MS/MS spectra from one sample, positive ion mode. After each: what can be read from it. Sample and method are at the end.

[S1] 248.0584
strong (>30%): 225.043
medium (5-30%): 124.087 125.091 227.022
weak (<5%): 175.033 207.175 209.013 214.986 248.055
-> Reads as siloxane background ion. (p = 0.95). Retention time: 8.1 min.

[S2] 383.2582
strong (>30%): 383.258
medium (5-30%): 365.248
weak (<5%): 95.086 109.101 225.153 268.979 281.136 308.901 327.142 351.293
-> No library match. Formula candidates: C25H35O3+ 0.91. If C25H35O3+: fragments: 365.248 C25H33O2+, 109.101 C8H13+, 95.086 C7H11+. Mass differences fit H2O to 365.248. Retention time: 8.1 min.

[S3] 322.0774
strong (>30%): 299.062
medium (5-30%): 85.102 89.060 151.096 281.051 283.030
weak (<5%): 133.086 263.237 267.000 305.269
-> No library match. No formula scored well. Small ions: 89.060 C4H9O2+, 85.102 C6H13+. Possible markers: 89.060 (polyethylene glycol unit). Retention time: 8.1 min.

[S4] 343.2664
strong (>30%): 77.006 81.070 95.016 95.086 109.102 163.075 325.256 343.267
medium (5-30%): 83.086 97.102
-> Ion C20H39O2S+, likely [M+H]+ of C20H38O2S; structure open. (p = 0.80). Retention time: 8.3 min.
Annotated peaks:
  m/z 343.267 C20H39O2S+ (precursor)
  m/z 325.256 C20H37OS+ loss of H2O
  m/z 109.102 C8H13+
  m/z 97.102 C7H13+
  m/z 95.086 C7H11+
  m/z 95.016 C2H7O2S+
  m/z 83.086 C6H11+
  m/z 81.070 C6H9+
  m/z 77.006 C2H5OS+

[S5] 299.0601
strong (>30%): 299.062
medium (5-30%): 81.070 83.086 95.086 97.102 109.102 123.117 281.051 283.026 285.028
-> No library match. No formula scored well. Mass differences fit H2O to 281.051. Small ions: 109.102 C8H13+, 97.102 C7H13+, 95.086 C7H11+, 83.086 C6H11+, 81.070 C6H9+. Retention time: 8.3 min.

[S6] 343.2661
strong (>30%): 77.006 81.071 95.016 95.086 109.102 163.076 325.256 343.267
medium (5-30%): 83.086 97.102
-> Ion C20H39O2S+, likely [M+H]+ of C20H38O2S; structure open. (p = 0.80). Retention time: 8.1 min.
Annotated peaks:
  m/z 343.267 C20H39O2S+ (precursor)
  m/z 325.256 C20H37OS+ loss of H2O
  m/z 109.102 C8H13+
  m/z 97.102 C7H13+
  m/z 95.086 C7H11+
  m/z 95.016 C2H7O2S+
  m/z 83.086 C6H11+
  m/z 81.071 C6H9+
  m/z 77.006 C2H5OS+

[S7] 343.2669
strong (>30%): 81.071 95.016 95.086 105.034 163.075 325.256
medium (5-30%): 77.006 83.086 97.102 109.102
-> Ion C20H39O2S+, likely [M+H]+ of C20H38O2S; structure open. A better scan would help confirm this. (p = 0.73). Retention time: 8.1 min.
Annotated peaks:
  m/z 325.256 C20H37OS+ loss of H2O
  m/z 109.102 C8H13+
  m/z 97.102 C7H13+
  m/z 95.086 C7H11+
  m/z 95.016 C2H7O2S+
  m/z 83.086 C6H11+
  m/z 81.071 C6H9+
  m/z 77.006 C2H5OS+

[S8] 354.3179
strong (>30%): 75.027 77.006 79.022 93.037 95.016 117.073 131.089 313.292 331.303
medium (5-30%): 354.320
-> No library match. No formula scored well. Retention time: 8.3 min.

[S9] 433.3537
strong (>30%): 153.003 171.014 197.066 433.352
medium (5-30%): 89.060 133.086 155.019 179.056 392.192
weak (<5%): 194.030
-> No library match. No formula scored well. Small ions: 133.086 C6H13O3+, 89.060 C4H9O2+. Retention time: 8.2 min.

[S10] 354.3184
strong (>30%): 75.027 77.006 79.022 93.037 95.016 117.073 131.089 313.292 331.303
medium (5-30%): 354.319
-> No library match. No formula scored well. Retention time: 8.1 min.

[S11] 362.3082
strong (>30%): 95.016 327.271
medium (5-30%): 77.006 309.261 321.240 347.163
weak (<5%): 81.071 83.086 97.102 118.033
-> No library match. Formula candidates: C20H44NO2S+ 0.08. Mass differences fit H2O + NH3 to 327.271. Retention time: 8.1 min.

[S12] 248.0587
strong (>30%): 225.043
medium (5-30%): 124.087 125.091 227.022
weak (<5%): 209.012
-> Reads as siloxane background ion. (p = 0.95). Retention time: 8.3 min.

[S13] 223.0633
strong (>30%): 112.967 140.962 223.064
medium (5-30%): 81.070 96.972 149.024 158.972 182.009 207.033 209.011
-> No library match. No formula scored well. Small ions: 81.070 C6H9+. Retention time: 8.0 min.

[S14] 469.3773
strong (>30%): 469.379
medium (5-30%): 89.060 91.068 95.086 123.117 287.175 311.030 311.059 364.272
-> Tentatively ditridecyl hydrogen phosphite, CCCCCCCCCCCCCOP(O)OCCCCCCCCCCCCC or a related isomer (C26H55O3P, [M+Na]+). Retention time: 8.2 min.

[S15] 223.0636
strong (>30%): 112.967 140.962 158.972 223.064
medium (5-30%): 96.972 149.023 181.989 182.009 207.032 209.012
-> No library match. No formula scored well. Retention time: 8.3 min.

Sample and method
Acquired on: Q Exactive
Run type: blank
Dataset: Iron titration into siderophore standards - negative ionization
